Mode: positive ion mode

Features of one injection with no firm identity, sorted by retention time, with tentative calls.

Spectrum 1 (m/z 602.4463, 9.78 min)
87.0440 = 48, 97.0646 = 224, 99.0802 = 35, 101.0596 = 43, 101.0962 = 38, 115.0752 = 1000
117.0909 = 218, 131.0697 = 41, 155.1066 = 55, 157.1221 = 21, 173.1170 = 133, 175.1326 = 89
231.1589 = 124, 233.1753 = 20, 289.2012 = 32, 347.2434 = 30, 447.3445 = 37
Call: By mass alone: 173.1170 C9H17O3+, 155.1066 C9H15O2+, 117.0909 C6H13O2+, 115.0752 C6H11O2+, 97.0646 C6H9O+.

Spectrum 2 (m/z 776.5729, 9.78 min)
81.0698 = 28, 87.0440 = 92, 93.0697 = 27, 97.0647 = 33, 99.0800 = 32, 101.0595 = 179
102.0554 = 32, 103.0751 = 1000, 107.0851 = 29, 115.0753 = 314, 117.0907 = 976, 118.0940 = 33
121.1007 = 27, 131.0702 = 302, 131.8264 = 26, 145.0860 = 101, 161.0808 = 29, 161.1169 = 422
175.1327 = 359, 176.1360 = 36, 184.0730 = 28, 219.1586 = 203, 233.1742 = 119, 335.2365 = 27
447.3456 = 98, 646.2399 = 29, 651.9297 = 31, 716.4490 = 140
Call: By mass alone: 161.1169 C8H17O3+, 131.0702 C6H11O3+, 117.0907 C6H13O2+, 115.0753 C6H11O2+, 103.0751 C5H11O2+, 101.0595 C5H9O2+, 87.0440 C4H7O2+.

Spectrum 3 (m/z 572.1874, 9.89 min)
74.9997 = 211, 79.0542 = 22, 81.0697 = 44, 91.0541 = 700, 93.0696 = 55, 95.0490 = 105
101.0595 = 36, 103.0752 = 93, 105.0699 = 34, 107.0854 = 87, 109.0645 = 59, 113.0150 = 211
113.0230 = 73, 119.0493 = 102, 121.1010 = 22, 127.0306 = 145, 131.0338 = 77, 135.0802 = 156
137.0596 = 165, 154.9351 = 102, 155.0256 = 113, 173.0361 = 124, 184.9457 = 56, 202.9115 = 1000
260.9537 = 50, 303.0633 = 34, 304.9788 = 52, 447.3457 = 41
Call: By mass alone: 137.0596 C8H9O2+, 135.0802 C9H11O+, 131.0338 C5H7O4+, 113.0230 C5H5O3+, 107.0854 C8H11+, 103.0752 C5H11O2+, 95.0490 C6H7O+, 91.0541 C7H7+.

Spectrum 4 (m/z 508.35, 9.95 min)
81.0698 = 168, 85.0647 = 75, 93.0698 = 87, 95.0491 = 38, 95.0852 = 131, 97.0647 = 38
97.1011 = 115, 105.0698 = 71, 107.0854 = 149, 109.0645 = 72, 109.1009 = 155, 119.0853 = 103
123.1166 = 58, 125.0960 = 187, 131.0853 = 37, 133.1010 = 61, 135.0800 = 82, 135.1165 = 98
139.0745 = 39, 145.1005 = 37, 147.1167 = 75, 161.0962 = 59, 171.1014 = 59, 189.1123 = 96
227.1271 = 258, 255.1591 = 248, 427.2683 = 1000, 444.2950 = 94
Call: By mass alone: 135.1165 C10H15+, 125.0960 C8H13O+, 119.0853 C9H11+, 109.1009 C8H13+, 107.0854 C8H11+, 97.1011 C7H13+, 95.0852 C7H11+, 81.0698 C6H9+.

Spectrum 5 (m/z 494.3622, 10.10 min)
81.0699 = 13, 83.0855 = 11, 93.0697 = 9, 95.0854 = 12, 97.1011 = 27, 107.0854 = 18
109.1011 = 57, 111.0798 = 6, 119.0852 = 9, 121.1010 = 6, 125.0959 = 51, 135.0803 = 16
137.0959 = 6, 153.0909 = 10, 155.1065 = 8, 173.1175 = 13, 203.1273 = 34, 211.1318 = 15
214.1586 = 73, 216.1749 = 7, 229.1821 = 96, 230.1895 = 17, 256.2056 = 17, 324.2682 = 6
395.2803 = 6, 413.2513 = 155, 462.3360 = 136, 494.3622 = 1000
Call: By mass alone: 173.1175 C9H17O3+, 135.0803 C9H11O+, 125.0959 C8H13O+, 109.1011 C8H13+, 107.0854 C8H11+, 97.1011 C7H13+, 95.0854 C7H11+, 81.0699 C6H9+.

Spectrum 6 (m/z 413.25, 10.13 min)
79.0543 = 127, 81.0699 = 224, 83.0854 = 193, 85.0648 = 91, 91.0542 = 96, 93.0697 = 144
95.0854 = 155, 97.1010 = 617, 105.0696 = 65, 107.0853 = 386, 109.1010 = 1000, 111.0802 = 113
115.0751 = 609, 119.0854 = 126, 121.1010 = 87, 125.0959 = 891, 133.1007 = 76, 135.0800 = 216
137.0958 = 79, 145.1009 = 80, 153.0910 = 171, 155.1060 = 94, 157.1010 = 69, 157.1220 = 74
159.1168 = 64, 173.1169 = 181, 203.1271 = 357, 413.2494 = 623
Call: By mass alone: 135.0800 C9H11O+, 125.0959 C8H13O+, 115.0751 C6H11O2+, 109.1010 C8H13+, 107.0853 C8H11+, 97.1010 C7H13+, 83.0854 C6H11+, 81.0699 C6H9+.

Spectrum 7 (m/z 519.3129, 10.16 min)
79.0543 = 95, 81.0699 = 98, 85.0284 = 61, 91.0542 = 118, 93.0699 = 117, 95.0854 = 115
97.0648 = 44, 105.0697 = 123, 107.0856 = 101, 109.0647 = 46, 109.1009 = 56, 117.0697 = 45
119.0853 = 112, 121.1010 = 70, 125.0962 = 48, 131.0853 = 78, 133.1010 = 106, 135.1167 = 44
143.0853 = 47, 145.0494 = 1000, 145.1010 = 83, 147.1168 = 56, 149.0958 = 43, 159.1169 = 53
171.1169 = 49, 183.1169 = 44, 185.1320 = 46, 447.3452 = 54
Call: By mass alone: 145.0494 C6H9O4+, 119.0853 C9H11+, 107.0856 C8H11+, 105.0697 C8H9+, 95.0854 C7H11+, 93.0699 C7H9+, 91.0542 C7H7+, 81.0699 C6H9+.

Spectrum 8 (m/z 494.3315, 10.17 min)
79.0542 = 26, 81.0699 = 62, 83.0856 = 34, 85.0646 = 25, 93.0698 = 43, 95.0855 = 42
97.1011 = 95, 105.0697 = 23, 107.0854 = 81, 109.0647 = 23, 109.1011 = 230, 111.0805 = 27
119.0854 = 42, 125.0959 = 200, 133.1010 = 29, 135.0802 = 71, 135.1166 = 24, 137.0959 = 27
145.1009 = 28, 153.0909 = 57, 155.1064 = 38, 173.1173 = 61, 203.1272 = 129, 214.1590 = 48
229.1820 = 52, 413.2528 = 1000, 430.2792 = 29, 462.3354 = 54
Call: By mass alone: 173.1173 C9H17O3+, 153.0909 C9H13O2+, 135.0802 C9H11O+, 125.0959 C8H13O+, 109.1011 C8H13+, 107.0854 C8H11+, 97.1011 C7H13+, 81.0699 C6H9+.

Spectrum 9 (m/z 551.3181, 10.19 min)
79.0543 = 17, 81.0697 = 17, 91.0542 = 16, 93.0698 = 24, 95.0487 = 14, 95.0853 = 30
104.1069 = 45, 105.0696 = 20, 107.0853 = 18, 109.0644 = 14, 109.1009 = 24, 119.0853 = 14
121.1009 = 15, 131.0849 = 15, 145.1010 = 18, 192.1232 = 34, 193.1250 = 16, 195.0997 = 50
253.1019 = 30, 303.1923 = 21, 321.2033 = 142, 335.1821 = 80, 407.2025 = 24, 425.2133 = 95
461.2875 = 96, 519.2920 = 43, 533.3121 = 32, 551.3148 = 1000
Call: By mass alone: 109.1009 C8H13+, 107.0853 C8H11+, 105.0696 C8H9+, 104.1069 C5H14NO+, 95.0853 C7H11+, 93.0698 C7H9+, 81.0697 C6H9+, 79.0543 C6H7+.

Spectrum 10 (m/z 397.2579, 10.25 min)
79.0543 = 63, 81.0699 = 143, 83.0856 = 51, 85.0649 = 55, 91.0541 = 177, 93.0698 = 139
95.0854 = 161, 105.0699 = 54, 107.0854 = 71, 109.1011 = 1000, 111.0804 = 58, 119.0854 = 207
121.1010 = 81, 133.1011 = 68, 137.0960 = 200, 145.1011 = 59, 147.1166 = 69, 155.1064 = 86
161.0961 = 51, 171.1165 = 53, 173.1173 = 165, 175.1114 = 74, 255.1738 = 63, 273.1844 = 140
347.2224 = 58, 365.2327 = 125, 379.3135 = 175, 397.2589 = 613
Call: By mass alone: 173.1173 C9H17O3+, 137.0960 C9H13O+, 119.0854 C9H11+, 109.1011 C8H13+, 95.0854 C7H11+, 93.0698 C7H9+, 91.0541 C7H7+, 81.0699 C6H9+.

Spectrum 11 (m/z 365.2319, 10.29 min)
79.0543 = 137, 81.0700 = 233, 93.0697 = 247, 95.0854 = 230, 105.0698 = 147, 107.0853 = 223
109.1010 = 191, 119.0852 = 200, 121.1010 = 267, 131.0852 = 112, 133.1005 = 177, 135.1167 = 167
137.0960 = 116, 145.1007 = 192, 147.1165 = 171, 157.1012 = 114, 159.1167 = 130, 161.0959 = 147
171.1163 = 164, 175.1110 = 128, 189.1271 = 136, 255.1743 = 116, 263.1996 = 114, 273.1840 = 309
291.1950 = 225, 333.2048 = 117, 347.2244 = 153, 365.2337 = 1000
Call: By mass alone: 147.1165 C11H15+, 121.1010 C9H13+, 119.0852 C9H11+, 109.1010 C8H13+, 107.0853 C8H11+, 95.0854 C7H11+, 93.0697 C7H9+, 81.0700 C6H9+.

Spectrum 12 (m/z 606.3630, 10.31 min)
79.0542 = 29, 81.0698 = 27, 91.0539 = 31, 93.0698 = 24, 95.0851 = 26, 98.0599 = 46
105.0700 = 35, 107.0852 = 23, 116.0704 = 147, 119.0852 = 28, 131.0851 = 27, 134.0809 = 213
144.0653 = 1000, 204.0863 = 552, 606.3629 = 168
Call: By mass alone: 144.0653 C6H10NO3+, 134.0809 C5H12NO3+, 116.0704 C5H10NO2+.

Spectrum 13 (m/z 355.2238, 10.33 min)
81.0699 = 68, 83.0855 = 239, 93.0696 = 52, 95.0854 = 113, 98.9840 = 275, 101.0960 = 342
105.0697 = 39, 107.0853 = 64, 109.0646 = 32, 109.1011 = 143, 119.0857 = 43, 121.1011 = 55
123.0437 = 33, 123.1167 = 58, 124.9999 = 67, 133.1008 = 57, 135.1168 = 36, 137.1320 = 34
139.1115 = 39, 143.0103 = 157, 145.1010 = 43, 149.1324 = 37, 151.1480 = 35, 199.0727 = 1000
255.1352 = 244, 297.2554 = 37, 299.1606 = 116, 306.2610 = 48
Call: By mass alone: 123.1167 C9H15+, 121.1011 C9H13+, 109.1011 C8H13+, 107.0853 C8H11+, 101.0960 C6H13O+, 95.0854 C7H11+, 83.0855 C6H11+, 81.0699 C6H9+.

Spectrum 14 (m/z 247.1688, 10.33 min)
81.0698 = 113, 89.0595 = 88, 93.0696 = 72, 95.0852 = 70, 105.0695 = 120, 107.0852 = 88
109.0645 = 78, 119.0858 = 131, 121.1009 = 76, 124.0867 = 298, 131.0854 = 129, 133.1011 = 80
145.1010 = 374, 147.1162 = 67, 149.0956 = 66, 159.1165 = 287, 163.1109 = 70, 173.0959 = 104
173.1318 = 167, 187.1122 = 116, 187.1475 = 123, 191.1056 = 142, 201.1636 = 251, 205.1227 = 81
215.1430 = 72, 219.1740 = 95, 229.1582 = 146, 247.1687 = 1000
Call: Possibly a dimer of the ion at 124.0867. By mass alone: 173.1318 C13H17+, 159.1165 C12H15+, 131.0854 C10H11+, 119.0858 C9H11+, 107.0852 C8H11+, 105.0695 C8H9+, 89.0595 C4H9O2+, 81.0698 C6H9+.

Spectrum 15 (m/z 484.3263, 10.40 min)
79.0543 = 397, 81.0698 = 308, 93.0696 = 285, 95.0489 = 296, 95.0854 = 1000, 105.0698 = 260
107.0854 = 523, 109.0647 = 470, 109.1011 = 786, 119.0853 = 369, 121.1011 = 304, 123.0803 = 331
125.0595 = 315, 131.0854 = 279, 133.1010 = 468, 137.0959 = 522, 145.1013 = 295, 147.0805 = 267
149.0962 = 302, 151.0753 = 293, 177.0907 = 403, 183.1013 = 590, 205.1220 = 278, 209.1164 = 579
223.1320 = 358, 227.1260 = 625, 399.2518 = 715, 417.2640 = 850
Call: By mass alone: 137.0959 C9H13O+, 123.0803 C8H11O+, 119.0853 C9H11+, 109.1011 C8H13+, 109.0647 C7H9O+, 107.0854 C8H11+, 95.0854 C7H11+, 79.0543 C6H7+.

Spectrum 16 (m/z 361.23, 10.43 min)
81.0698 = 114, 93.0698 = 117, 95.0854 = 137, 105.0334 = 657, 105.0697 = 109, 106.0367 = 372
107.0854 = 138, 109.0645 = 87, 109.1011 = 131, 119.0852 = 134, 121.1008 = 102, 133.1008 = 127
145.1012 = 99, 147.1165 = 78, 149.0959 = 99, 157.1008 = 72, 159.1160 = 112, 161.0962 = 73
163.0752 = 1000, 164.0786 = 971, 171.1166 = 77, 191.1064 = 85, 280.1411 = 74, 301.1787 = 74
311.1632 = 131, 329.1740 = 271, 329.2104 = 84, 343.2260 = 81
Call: By mass alone: 159.1160 C12H15+, 119.0852 C9H11+, 109.1011 C8H13+, 107.0854 C8H11+, 105.0697 C8H9+, 95.0854 C7H11+, 93.0698 C7H9+, 81.0698 C6H9+.

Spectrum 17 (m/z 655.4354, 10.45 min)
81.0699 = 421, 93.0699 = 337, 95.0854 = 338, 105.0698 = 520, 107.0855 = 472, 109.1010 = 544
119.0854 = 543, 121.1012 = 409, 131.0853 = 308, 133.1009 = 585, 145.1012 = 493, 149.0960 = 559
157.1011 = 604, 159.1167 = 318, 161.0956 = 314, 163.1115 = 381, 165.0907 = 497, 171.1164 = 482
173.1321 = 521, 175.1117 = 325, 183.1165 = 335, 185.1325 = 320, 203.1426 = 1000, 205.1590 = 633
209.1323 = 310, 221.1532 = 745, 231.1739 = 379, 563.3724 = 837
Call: By mass alone: 173.1321 C13H17+, 171.1164 C13H15+, 157.1011 C12H13+, 149.0960 C10H13O+, 119.0854 C9H11+, 109.1010 C8H13+, 107.0855 C8H11+, 105.0698 C8H9+.

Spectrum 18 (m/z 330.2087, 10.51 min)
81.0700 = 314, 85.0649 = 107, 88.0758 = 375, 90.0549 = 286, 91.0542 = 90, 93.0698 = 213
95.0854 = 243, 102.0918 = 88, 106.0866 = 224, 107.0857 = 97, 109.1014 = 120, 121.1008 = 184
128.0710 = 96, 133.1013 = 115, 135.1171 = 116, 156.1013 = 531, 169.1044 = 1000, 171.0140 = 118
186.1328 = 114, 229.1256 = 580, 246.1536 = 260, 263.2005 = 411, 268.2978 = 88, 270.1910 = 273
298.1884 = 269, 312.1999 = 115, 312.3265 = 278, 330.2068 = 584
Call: By mass alone: 156.1013 C8H14NO2+, 121.1008 C9H13+, 106.0866 C4H12NO2+, 95.0854 C7H11+, 93.0698 C7H9+, 90.0549 C3H8NO2+, 88.0758 C4H10NO+, 81.0700 C6H9+.

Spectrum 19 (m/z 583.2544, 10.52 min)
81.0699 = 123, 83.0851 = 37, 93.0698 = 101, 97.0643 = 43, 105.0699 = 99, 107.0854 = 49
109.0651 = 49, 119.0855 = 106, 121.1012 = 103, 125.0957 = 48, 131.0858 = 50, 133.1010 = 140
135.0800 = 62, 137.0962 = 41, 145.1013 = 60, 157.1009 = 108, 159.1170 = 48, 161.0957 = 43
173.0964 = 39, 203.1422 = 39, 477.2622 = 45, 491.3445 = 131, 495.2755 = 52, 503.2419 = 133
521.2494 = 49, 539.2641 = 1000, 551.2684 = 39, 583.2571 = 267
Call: By mass alone: 157.1009 C12H13+, 135.0800 C9H11O+, 131.0858 C10H11+, 121.1012 C9H13+, 119.0855 C9H11+, 105.0699 C8H9+, 93.0698 C7H9+, 81.0699 C6H9+.
